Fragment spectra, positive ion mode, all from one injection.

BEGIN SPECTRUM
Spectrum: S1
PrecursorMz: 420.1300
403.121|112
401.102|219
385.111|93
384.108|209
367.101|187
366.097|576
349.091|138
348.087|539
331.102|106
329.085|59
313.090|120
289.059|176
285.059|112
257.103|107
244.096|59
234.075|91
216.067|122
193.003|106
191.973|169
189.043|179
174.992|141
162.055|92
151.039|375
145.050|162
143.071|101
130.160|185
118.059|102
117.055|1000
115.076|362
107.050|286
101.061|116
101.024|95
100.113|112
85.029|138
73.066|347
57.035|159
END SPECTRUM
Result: Candidate ion formulas, none certain: C20H22NO9+, score 0.54. Assuming C20H22NO9+: fragment formulas: 366.097 C20H16NO6+, 348.087 C20H14NO5+, 151.039 C8H7O3+, 117.055 C5H9O3+, 115.076 C6H11O2+, 73.066 C4H9O+. RT 173 s.

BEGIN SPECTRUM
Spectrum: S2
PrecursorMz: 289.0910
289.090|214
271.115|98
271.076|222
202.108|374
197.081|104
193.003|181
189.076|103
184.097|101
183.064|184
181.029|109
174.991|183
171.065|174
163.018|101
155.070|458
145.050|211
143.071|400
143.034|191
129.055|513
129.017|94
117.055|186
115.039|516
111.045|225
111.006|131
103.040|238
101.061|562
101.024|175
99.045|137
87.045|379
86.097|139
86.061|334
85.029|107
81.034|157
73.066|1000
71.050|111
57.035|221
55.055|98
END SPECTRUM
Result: Neutral losses: C6H10O4 to 143.034. Fragments with one fitting formula: 115.039 C5H7O3+, 101.061 C5H9O2+, 87.045 C4H7O2+, 86.061 C4H8NO+, 73.066 C4H9O+. RT 174 s.

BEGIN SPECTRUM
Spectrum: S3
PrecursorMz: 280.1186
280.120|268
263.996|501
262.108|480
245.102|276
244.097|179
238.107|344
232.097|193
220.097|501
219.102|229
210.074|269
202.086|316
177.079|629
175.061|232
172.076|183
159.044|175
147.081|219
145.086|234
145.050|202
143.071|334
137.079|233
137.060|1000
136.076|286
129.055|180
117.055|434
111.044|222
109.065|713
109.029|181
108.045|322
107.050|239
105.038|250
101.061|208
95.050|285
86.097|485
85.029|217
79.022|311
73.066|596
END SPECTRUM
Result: Candidate ion formulas, none certain: C14H18NO5+, score 0.84. The first would be C14H17NO5 as [M+H]+. Assuming C14H18NO5+: assigned ions: 220.097 C12H14NO3+, 137.060 C8H9O2+, 109.065 C7H9O+, 73.066 C4H9O+. RT 175 s.

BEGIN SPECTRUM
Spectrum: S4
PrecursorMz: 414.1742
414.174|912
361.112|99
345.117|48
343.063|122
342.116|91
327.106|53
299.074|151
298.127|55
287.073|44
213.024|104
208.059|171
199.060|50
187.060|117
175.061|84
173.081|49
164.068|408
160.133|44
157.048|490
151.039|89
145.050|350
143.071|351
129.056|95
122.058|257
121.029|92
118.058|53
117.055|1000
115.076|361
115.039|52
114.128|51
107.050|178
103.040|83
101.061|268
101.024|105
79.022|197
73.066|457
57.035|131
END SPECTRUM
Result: Fragments with one fitting formula: 117.055 C5H9O3+, 107.050 C7H7O+, 101.061 C5H9O2+, 73.066 C4H9O+, 57.035 C3H5O+. Candidate ion formulas, none certain: C17H29NNaO9+, score 0.13. RT 176 s.

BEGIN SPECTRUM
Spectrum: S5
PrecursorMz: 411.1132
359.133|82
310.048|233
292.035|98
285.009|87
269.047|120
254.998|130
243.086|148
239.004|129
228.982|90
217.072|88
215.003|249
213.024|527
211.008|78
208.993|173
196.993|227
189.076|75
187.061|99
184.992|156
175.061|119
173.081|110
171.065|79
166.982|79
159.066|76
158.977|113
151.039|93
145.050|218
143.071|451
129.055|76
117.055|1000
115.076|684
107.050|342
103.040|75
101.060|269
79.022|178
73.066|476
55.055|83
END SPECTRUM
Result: Candidate ion formulas, none certain: C15H23O13+, score 0.80. The first would be C15H22O13 as [M+H]+. Assuming C15H23O13+: assigned ions: 213.024 C5H9O9+, 117.055 C5H9O3+, 115.076 C6H11O2+. RT 178 s.

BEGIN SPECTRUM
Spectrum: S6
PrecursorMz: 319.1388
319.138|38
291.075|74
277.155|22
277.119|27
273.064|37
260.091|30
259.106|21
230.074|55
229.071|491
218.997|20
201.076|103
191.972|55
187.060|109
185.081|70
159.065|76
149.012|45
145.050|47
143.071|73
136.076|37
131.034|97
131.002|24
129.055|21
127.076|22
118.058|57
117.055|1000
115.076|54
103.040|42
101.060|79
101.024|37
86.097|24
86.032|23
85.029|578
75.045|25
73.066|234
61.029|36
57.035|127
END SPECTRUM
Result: Peaks explained: 229.071 C10H13O6+, 117.055 C5H9O3+, 85.029 C4H5O2+, 73.066 C4H9O+. Ion formula probably C14H23O8+. RT 178 s.

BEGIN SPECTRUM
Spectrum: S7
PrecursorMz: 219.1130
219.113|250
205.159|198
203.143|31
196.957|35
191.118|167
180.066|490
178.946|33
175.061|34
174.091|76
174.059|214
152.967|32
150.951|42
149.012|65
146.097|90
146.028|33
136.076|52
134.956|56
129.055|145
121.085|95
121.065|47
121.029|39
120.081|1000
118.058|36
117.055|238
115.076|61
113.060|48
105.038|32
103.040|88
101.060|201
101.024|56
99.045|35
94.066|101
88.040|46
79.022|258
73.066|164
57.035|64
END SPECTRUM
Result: Neutral losses: CO to 191.118. Peaks explained: 191.118 C11H15N2O+, 146.097 C10H12N+, 120.081 C8H10N+, 101.060 C5H9O2+, 94.066 C6H8N+, 73.066 C4H9O+. Likely formula C12H14N2O2 ([M+H]+, ion C12H15N2O2+). RT 179 s.

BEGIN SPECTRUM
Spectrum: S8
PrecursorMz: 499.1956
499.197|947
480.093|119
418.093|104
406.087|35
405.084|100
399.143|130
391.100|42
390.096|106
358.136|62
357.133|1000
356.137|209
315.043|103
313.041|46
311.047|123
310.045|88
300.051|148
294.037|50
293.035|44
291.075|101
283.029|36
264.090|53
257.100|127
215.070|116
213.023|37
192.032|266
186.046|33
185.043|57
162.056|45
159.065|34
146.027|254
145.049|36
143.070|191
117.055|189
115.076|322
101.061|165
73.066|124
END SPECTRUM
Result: Fragments with one fitting formula: 117.055 C5H9O3+, 101.061 C5H9O2+, 73.066 C4H9O+. RT 180 s.

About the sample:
Species: Fusarium fujikuroi
Acquired on: Q Exactive
Treatment: conditioned medium of R. solanacearum ΔrmyA mutant (no ralsolamycin)
Medium: high-nitrogen ICI medium (60 mM NH4NO3)
Material: culture extract
Project: Fusarium
Accession: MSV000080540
